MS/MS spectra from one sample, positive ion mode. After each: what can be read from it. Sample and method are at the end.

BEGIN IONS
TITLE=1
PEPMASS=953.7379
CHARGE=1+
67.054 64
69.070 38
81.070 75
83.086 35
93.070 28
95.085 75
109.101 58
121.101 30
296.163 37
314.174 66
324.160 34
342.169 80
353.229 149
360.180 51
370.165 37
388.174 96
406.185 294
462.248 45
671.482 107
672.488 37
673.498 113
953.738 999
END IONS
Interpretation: Ion formula probably C57H102NaO9+. Retention 10.7 min.

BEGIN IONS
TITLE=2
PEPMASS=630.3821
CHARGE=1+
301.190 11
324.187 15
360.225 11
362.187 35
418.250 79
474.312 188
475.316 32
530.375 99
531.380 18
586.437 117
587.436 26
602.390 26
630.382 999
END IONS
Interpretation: C31H53N5NaO7+; most likely C31H53N5O7 as [M+Na]+. No structure assigned. Retention 10.8 min.

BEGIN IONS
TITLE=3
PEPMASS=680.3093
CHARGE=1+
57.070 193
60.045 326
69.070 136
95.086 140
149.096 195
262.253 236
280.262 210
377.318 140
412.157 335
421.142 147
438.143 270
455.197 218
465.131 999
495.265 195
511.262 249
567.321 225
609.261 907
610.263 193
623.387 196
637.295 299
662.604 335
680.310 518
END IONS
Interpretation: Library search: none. No confident formula. Small ions: 149.096 C10H13O+, 95.086 C7H11+, 69.070 C5H9+, 60.045 C2H6NO+, 57.070 C4H9+. Retention 10.8 min.

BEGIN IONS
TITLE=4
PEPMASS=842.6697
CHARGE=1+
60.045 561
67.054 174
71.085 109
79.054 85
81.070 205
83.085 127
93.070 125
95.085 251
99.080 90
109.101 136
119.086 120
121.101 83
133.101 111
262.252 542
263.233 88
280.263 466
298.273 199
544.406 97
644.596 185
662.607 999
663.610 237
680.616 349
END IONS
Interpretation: Likely the lipid HexCer 42:2;O4 (C48H91NO10, [M+H]+). Retention 10.8 min.
Peak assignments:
  680.616 C42H82NO5+
  662.607 C42H80NO4+
  644.596 C42H78NO3+
  298.273 C18H36NO2+
  280.263 C18H34NO+
  262.252 C18H32N+
  133.101 C10H13+
  121.101 C9H13+
  119.086 C9H11+
  109.101 C8H13+
  99.080 C6H11O+
  95.085 C7H11+
  93.070 C7H9+
  83.085 C6H11+
  81.070 C6H9+
  79.054 C6H7+
  71.085 C5H11+
  67.054 C5H7+
  60.045 C2H6NO+

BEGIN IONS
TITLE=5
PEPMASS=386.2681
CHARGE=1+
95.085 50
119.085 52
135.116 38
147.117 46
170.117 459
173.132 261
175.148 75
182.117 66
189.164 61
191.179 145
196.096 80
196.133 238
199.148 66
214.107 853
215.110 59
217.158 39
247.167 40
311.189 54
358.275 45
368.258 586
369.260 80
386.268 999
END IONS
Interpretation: C24H36NO3+; most likely C24H35NO3 as [M+H]+. No structure assigned. Retention 10.8 min.
Peak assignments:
  386.268 C24H36NO3+ (precursor)
  368.258 C24H34NO2+ (H2O lost)
  358.275 C23H36NO2+ (CO lost)
  217.158 C15H21O+
  199.148 C15H19+
  196.133 C11H18NO2+
  196.096 C10H14NO3+
  191.179 C14H23+
  189.164 C14H21+
  182.117 C10H16NO2+
  175.148 C13H19+
  173.132 C13H17+
  170.117 C9H16NO2+
  147.117 C11H15+
  135.116 C10H15+
  119.085 C9H11+
  95.085 C7H11+

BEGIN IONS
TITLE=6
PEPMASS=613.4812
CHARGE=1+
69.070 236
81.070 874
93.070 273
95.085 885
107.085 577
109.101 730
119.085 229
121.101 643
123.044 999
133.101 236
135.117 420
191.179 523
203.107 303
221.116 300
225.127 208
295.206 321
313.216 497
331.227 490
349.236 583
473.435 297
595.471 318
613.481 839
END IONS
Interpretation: Ion formula probably C37H66NaO5+. This ion alone may not settle the call. Retention 10.8 min.
Peak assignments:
  613.481 C37H66NaO5+ (precursor)
  595.471 C37H64NaO4+ (H2O lost)
  473.435 C32H57O2+
  349.236 C21H33O4+
  331.227 C21H31O3+
  313.216 C21H29O2+
  295.206 C21H27O+
  225.127 C16H17O+
  221.116 C13H17O3+
  203.107 C13H15O2+
  191.179 C14H23+
  135.117 C10H15+
  133.101 C10H13+
  123.044 C7H7O2+
  121.101 C9H13+
  119.085 C9H11+
  109.101 C8H13+
  107.085 C8H11+
  95.085 C7H11+
  93.070 C7H9+
  81.070 C6H9+
  69.070 C5H9+

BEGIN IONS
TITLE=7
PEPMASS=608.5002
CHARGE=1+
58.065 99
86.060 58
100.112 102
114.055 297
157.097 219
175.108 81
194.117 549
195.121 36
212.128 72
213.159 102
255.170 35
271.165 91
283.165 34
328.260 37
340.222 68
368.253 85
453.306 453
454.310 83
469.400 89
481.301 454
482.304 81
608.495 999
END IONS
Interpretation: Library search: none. No confident formula. Small ions: 157.097 C7H13N2O2+, 114.055 C5H8NO2+, 100.112 C6H14N+, 86.060 C4H8NO+, 58.065 C3H8N+. Retention 10.8 min.

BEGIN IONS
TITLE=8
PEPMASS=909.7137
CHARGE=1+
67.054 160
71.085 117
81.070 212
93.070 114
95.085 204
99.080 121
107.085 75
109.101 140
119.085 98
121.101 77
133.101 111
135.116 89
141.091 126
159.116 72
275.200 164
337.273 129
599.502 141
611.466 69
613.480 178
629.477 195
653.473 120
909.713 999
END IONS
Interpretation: Ion formula probably C55H98NaO8+. Retention 10.7 min.
Peak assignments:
  909.713 C55H98NaO8+ (precursor)
  653.473 C39H66NaO6+
  629.477 C39H65O6+
  611.466 C39H63O5+
  337.273 C21H37O3+
  275.200 C18H27O2+
  159.116 C12H15+
  141.091 C8H13O2+
  135.116 C10H15+
  133.101 C10H13+
  121.101 C9H13+
  119.085 C9H11+
  109.101 C8H13+
  107.085 C8H11+
  99.080 C6H11O+
  95.085 C7H11+
  93.070 C7H9+
  81.070 C6H9+
  71.085 C5H11+
  67.054 C5H7+

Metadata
Species: Alternaria
Instrument: Q Exactive
Sample: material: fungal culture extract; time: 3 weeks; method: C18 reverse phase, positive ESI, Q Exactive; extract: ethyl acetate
Dataset: Chemical and Genetic Fungal Diversity
Accession: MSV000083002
